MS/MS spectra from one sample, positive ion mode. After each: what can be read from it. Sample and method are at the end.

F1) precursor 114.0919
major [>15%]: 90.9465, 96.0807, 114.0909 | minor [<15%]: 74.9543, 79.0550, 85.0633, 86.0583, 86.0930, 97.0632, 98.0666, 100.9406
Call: C6H12NO+; most likely C6H11NO as [M+H]+. No structure assigned. RT = 2.3 min

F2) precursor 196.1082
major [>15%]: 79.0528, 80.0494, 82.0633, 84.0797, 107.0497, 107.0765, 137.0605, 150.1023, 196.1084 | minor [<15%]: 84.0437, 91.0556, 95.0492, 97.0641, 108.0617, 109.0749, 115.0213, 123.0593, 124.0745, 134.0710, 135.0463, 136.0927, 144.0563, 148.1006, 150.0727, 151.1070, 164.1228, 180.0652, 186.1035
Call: C9H14N3O2+; most likely C9H13N3O2 as [M+H]+. No structure assigned. (p = 0.72). RT = 2.3 min.
Peak assignments: 196.1084: C9H14N3O2+ precursor; 150.1023: C8H12N3+ loss of CH2O2; 144.0563: C8H6N3+ loss of CH8O2; 137.0605: C8H9O2+ loss of CH5N3; 134.0710: C7H8N3+ loss of C2H6O2; 124.0745: C7H10NO+ loss of C2H4N2O; 109.0749: C6H9N2+ loss of C3H5NO2; 107.0497: C7H7O+ loss of C2H7N3O; 97.0641: C6H9O+ loss of C3H5N3O; 95.0492: C6H7O+ loss of C3H7N3O; 91.0556: C7H7+ loss of C2H7N3O2; 84.0797: C5H10N+ loss of C4H4N2O2; 84.0437: C4H6NO+ loss of C5H8N2O; 80.0494: C5H6N+ loss of C4H8N2O2; 79.0528: C6H7+ loss of C3H7N3O2

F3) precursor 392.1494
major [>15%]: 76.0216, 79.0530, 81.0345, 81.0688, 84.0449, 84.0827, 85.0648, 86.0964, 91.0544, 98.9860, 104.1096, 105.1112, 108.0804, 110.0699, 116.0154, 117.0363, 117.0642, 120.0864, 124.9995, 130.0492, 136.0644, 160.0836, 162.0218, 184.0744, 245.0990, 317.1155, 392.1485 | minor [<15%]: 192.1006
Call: Losses from the precursor: C2H5NO2 to 317.1155. Low-mass fragments fit 86.0964 C5H12N+, 84.0449 C4H6NO+. Possible markers: 84.0449 (glutamate or glutamine fragment). RT = 2.4 min

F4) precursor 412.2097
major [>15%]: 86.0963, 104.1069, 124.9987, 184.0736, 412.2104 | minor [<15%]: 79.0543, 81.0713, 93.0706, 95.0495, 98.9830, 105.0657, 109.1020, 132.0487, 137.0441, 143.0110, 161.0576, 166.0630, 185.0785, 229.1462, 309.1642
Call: Tentatively the lipid LPC 9:1;O (C17H34NO8P, [M+H]+). (p = 0.72). RT = 2.5 min.
Peak assignments: 412.2104: C17H35NO8P+ precursor; 184.0736: C5H15NO4P+; 166.0630: C5H13NO3P+; 124.9987: C2H6O4P+; 109.1020: C8H13+; 104.1069: C5H14NO+; 98.9830: H4O4P+; 86.0963: C5H12N+; 79.0543: C6H7+

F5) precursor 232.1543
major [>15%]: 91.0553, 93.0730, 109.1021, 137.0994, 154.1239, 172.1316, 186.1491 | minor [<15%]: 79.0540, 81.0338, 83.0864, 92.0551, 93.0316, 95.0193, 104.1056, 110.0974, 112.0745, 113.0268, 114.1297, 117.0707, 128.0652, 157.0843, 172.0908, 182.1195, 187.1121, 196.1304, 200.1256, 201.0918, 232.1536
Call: Ion formula probably C11H22NO4+. (p = 0.84). RT = 2.5 min.
Peak assignments: 232.1536: C11H22NO4+ precursor; 186.1491: C10H20NO2+ loss of CH2O2; 182.1195: C10H16NO2+ loss of CH6O2; 172.1316: C9H18NO2+ loss of C2H4O2; 154.1239: C9H16NO+ loss of C2H6O3; 117.0707: C9H9+ loss of C2H13NO4; 112.0745: C6H10NO+ loss of C5H12O3; 110.0974: C7H12N+ loss of C4H10O4; 109.1021: C8H13+ loss of C3H9NO4; 104.1056: C5H14NO+ loss of C6H8O3; 91.0553: C7H7+ loss of C4H15NO4; 83.0864: C6H11+ loss of C5H11NO4; 81.0338: C5H5O+ loss of C6H17NO3; 79.0540: C6H7+ loss of C5H15NO4

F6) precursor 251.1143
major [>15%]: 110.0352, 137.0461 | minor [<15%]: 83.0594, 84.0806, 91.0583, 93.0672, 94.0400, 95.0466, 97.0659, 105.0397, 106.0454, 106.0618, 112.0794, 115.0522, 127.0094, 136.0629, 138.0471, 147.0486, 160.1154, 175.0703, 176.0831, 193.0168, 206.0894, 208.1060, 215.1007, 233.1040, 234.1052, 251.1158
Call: C11H15N4O3+; most likely C11H14N4O3 as [M+H]+. No structure assigned. (p = 0.85). RT = 2.4 min.
Peak assignments: 251.1158: C11H15N4O3+ precursor; 233.1040: C11H13N4O2+ loss of H2O; 176.0831: C9H10N3O+ loss of C2H5NO2; 137.0461: C5H5N4O+ loss of C6H10O2; 110.0352: C4H4N3O+ loss of C7H11NO2; 94.0400: C4H4N3+ loss of C7H11NO3; 93.0672: C2H9N2O2+ loss of C9H6N2O; 84.0806: C5H10N+ loss of C6H5N3O3
Ranked candidates for C11H14N4O3 [M+H]+: Aristeromycin M, CC1CC(n2cnc3c(=O)[nH]cnc32)C(O)C1O, p=0.08; O=c1[nH]cnc2c1ncn2C1CC(CO)C1CO, p=0.03; not listed, p=0.89

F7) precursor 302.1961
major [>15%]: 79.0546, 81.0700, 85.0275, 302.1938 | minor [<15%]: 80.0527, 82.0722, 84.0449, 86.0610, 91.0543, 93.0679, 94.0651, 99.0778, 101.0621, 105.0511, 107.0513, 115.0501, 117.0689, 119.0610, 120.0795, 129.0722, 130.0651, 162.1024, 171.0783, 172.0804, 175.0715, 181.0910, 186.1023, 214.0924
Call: C15H28NO5+; most likely C15H27NO5 as [M+H]+. No structure assigned. A better scan would help confirm this. (p = 0.74). RT = 2.4 min.
Peak assignments: 302.1938: C15H28NO5+ precursor; 130.0651: C9H8N+ loss of C6H20O5; 120.0795: C8H10N+ loss of C7H18O5; 117.0689: C9H9+ loss of C6H19NO5; 94.0651: C6H8N+; 91.0543: C7H7+; 85.0275: C4H5O2+; 84.0449: C4H6NO+; 81.0700: C6H9+; 79.0546: C6H7+

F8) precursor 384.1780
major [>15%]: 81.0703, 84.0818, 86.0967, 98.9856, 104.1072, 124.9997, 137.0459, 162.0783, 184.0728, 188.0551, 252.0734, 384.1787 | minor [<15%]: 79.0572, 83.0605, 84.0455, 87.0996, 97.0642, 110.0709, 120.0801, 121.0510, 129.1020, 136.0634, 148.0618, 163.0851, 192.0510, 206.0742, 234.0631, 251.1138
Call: Tentatively the lipid LPC 7:1;O (C15H30NO8P, [M+H]+). (p = 0.54). RT = 2.4 min.
Peak assignments: 384.1787: C15H31NO8P+ precursor; 188.0551: C7H10NO5+ loss of C8H21O3P; 184.0728: C5H15NO4P+; 148.0618: C5H10NO4+; 137.0459: C4H9O5+; 124.9997: C2H6O4P+; 121.0510: C4H9O4+; 120.0801: C8H10N+; 104.1072: C5H14NO+; 98.9856: H4O4P+; 97.0642: C6H9O+; 86.0967: C5H12N+; 84.0818: C5H10N+; 84.0455: C4H6NO+; 81.0703: C6H9+

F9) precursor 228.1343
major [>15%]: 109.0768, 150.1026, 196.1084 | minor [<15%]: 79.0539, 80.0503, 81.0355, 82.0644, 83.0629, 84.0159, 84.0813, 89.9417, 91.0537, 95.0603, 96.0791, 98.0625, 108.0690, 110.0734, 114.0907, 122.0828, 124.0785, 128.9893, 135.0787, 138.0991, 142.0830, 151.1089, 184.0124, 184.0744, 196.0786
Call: Ion formula probably C10H18N3O3+. A better scan would help confirm this. (p = 0.69). RT = 2.3 min.
Peak assignments: 196.1084: C9H14N3O2+ loss of CH4O; 150.1026: C8H12N3+ loss of C2H6O3; 122.0828: C4H12NO3+ loss of C6H6N2; 114.0907: C6H12NO+ loss of C4H6N2O2; 109.0768: C6H9N2+ loss of C4H9NO3; 82.0644: C5H8N+ loss of C5H10N2O3; 80.0503: C5H6N+ loss of C5H12N2O3

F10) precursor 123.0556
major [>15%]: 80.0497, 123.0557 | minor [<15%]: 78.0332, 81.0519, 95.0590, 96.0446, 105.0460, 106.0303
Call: Likely Nicotinamide, NC(=O)c1cccnc1 (C6H6N2O, [M+H]+). Class: Pyridines and derivatives. (p = 0.90). RT = 2.1 min.
Peak assignments: 123.0557: C6H7N2O+ precursor; 106.0303: C6H4NO+ loss of NH3; 96.0446: C5H6NO+ loss of HCN; 80.0497: C5H6N+ loss of HNCO; 78.0332: C5H4N+ loss of CH3NO
Ranked candidates for C6H6N2O [M+H]+: Nicotinamide, NC(=O)c1cccnc1, p=0.90; not listed, p=0.10

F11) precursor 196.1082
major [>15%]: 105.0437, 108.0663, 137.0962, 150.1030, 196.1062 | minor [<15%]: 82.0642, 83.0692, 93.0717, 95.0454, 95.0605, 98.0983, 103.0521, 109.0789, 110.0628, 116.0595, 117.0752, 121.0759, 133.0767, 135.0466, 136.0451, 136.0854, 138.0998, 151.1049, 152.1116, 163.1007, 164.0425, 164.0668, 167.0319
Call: C9H14N3O2+; most likely C9H13N3O2 as [M+H]+. No structure assigned. (p = 0.83). RT = 2.3 min.
Peak assignments: 196.1062: C9H14N3O2+ precursor; 150.1030: C8H12N3+ loss of CH2O2; 136.0854: C7H10N3+ loss of C2H4O2; 133.0767: C8H9N2+ loss of CH5NO2; 121.0759: C7H9N2+ loss of C2H5NO2; 105.0437: C6H5N2+ loss of C3H9NO2; 95.0605: C5H7N2+ loss of C4H7NO2; 82.0642: C5H8N+ loss of C4H6N2O2

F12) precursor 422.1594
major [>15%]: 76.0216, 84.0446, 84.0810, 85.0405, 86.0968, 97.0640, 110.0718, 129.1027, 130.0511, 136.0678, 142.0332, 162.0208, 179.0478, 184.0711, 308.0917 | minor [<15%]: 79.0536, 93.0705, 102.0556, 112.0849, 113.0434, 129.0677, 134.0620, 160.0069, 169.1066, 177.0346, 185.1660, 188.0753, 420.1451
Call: Ion formula probably C16H28N3O8S+. A better scan would help confirm this. (p = 0.72). RT = 2.3 min.
Peak assignments: 308.0917: C10H18N3O6S+ loss of C6H10O2; 188.0753: C8H14NO2S+; 185.1660: C10H21N2O+; 184.0711: C7H10N3O3+; 162.0208: C5H8NO3S+; 160.0069: C5H6NO3S+; 134.0620: C5H12NOS+; 130.0511: C5H8NO3+; 129.1027: C6H13N2O+; 113.0434: C6H9S+; 110.0718: C5H8N3+; 102.0556: C4H8NO2+; 97.0640: C6H9O+; 93.0705: C7H9+; 86.0968: C5H12N+; 85.0405: C3H5N2O+; 84.0810: C5H10N+; 84.0446: C4H6NO+; 79.0536: C6H7+; 76.0216: C2H6NS+

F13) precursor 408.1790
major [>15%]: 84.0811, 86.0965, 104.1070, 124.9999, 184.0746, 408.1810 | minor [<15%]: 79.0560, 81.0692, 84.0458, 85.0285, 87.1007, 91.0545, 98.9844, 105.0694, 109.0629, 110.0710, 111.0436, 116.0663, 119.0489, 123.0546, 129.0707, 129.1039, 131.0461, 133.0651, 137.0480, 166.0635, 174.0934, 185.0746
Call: Ion formula probably C17H31NO8P+. (p = 0.70). RT = 2.4 min.
Peak assignments: 408.1810: C17H31NO8P+ precursor; 166.0635: C5H13NO3P+; 133.0651: C9H9O+; 124.9999: C2H6O4P+; 111.0436: C6H7O2+; 105.0694: C8H9+; 104.1070: C5H14NO+; 98.9844: H4O4P+; 91.0545: C7H7+; 86.0965: C5H12N+; 85.0285: C4H5O2+; 84.0811: C5H10N+; 84.0458: C4H6NO+

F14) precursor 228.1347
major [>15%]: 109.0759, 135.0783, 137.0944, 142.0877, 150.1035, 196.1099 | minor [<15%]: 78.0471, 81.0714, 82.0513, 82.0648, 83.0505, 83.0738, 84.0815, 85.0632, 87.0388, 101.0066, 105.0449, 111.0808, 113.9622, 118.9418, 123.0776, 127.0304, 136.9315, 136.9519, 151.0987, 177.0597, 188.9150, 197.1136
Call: Ion formula probably C10H18N3O3+. A better scan would help confirm this. (p = 0.68). RT = 2.3 min.
Peak assignments: 196.1099: C9H14N3O2+ loss of CH4O; 150.1035: C8H12N3+ loss of C2H6O3; 142.0877: C7H12NO2+ loss of C3H6N2O; 123.0776: C3H11N2O3+ loss of C7H7N; 109.0759: C6H9N2+ loss of C4H9NO3; 105.0449: C6H5N2+ loss of C4H13NO3; 84.0815: C5H10N+ loss of C5H8N2O3; 83.0505: C5H7O+ loss of C5H11N3O2; 82.0648: C5H8N+ loss of C5H10N2O3; 81.0714: C6H9+ loss of C4H9N3O3

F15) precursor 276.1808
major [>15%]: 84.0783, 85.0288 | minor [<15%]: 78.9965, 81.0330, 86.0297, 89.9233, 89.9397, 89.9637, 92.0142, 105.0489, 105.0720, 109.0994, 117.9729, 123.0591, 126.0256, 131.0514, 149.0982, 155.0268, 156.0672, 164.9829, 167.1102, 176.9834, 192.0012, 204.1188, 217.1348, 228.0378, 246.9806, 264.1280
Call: Composition C13H26NO5+; not identified further. A better scan would help confirm this. (p = 0.94). RT = 2.2 min.
Peak assignments: 85.0288: C4H5O2+ loss of C9H21NO3; 81.0330: C5H5O+ loss of C8H21NO4

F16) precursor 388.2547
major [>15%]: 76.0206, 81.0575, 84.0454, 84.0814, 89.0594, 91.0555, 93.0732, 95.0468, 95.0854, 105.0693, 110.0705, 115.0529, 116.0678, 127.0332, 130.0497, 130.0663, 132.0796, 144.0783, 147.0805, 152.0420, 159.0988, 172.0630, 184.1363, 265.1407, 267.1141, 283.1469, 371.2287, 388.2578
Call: Ion formula probably C16H38NO9+. A better scan would help confirm this. (p = 0.72). RT = 2.4 min.
Peak assignments: 388.2578: C16H38NO9+ precursor; 371.2287: C16H35O9+ loss of NH3; 147.0805: C10H11O+; 115.0529: C9H7+; 105.0693: C8H9+; 95.0854: C7H11+; 91.0555: C7H7+; 89.0594: C4H9O2+

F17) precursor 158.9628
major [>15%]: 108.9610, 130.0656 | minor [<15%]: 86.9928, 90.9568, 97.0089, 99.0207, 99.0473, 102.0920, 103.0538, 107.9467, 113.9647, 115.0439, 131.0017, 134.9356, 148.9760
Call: Reads as inorganic or metal-containing ion. A better scan would help confirm this. (p = 0.76). RT = 2.1 min

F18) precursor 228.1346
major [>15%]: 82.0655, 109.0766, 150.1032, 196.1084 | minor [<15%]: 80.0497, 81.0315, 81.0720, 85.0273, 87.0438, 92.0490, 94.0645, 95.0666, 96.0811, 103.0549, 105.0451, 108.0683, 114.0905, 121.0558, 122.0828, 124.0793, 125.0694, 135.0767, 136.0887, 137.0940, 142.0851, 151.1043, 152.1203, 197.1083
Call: Ion formula probably C10H18N3O3+. A better scan would help confirm this. (p = 0.70). RT = 2.3 min.
Peak assignments: 196.1084: C9H14N3O2+ loss of CH4O; 150.1032: C8H12N3+ loss of C2H6O3; 142.0851: C7H12NO2+ loss of C3H6N2O; 135.0767: C4H11N2O3+ loss of C6H7N; 122.0828: C4H12NO3+ loss of C6H6N2; 109.0766: C6H9N2+ loss of C4H9NO3; 94.0645: C6H8N+ loss of C4H10N2O3; 92.0490: C6H6N+ loss of C4H12N2O3; 82.0655: C5H8N+ loss of C5H10N2O3; 80.0497: C5H6N+ loss of C5H12N2O3

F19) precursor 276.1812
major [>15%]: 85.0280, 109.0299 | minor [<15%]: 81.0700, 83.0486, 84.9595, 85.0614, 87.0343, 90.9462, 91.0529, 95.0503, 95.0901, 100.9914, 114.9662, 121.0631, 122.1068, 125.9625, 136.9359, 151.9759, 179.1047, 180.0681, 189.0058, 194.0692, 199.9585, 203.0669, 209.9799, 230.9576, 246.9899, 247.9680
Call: Ion formula probably C13H26NO5+. RT = 2.2 min

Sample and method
Species: Mus musculus
Instrument: maXis
Run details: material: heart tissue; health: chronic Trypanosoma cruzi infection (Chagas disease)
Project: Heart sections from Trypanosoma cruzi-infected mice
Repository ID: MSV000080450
